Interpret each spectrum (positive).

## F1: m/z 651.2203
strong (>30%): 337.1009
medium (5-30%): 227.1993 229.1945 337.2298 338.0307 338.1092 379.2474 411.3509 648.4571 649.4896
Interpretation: The ion is C36H36NaO10+. A better scan would help confirm this. (p = 0.96). Retention time: 9.1 min.

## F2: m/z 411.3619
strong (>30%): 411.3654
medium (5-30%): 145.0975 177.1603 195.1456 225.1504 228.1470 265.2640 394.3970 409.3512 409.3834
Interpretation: Best ion formula, uncertain: C29H47O+. A better scan would help confirm this. Retention time: 9.1 min.

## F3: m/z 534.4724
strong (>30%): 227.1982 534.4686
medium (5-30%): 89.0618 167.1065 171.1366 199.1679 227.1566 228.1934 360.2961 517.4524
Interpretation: Candidate ion formulas, none certain: C30H64NO6+ (52% of fragment height). Retention time: 9.1 min.

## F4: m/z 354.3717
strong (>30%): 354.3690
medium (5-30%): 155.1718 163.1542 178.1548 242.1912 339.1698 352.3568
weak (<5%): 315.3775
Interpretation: Best ion formula, uncertain: C23H48NO+. A better scan would help confirm this. Retention time: 9.2 min.

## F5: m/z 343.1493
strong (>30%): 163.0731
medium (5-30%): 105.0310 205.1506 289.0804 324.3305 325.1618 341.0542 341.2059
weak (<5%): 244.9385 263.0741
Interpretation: Best ion formula, uncertain: C20H23O5+. A better scan would help confirm this. Much of the strong signal is not assigned to this ion. Retention time: 9.2 min.

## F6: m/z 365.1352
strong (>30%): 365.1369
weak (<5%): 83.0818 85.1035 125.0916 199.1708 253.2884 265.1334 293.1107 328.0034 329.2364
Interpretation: The ion is C20H22NaO5+. Another ion of the same compound would help confirm this. Retention time: 9.3 min.

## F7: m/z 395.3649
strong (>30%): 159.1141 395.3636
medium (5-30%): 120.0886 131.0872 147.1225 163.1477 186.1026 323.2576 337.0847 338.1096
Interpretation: Best ion formula, uncertain: C29H47+. A better scan would help confirm this. Much of the strong signal is not assigned to this ion. Retention time: 9.3 min.

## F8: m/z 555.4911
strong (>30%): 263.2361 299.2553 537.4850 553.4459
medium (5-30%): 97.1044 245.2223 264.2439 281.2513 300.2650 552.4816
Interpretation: The ion is C34H67O5+. A better scan would help confirm this. Retention time: 9.4 min.

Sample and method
Species: Homo sapiens
Acquired on: maXis
This injection: material: skin swab; treatment: decomposition of donor body outdoors; method: reverse phase C18, positive ESI, maXis II; clinical group: deceased; extract: 80% methanol
Data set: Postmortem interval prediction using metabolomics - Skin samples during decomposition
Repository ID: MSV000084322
